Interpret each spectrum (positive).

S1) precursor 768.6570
strong (>30%): 376.3196 [C24H42NO2+] 768.6583 [C48H86N3O4+ precursor]
medium (5-30%): 126.0545 [C6H8NO2+] 377.3234
weak (<5%): 83.0851 97.1009 184.0732 348.3247
Call: Ion formula probably C48H86N3O4+. Confidence 0.57. Observed at 21.1 min.

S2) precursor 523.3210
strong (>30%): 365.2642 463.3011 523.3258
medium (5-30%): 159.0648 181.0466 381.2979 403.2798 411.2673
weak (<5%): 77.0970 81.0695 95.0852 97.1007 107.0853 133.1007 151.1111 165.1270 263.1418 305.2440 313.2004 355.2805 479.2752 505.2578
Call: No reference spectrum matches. Formula candidates: C27H48NaO8+ 0.27. Precursor loses C2H4O2 to 463.3011. Low-mass fragments fit 159.0648 C7H11O4+. Observed at 21.2 min.

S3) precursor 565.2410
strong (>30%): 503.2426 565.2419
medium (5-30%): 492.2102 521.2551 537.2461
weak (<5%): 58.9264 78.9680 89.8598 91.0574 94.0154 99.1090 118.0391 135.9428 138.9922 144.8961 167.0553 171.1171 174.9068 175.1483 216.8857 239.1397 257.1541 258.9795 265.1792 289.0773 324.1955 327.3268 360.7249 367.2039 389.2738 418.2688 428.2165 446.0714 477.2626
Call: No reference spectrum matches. No confident formula. Low-mass fragments fit 167.0553 C6H7N4O2+, 118.0391 C6H4N3+. Observed at 21.2 min.

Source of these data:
Source given for the study: environmental samples
Acquired on: LTQ Orbitrap Elite
Material: bulk seawater dissolved organic matter
Extract: solid phase extraction, PPL 200 mg
Study: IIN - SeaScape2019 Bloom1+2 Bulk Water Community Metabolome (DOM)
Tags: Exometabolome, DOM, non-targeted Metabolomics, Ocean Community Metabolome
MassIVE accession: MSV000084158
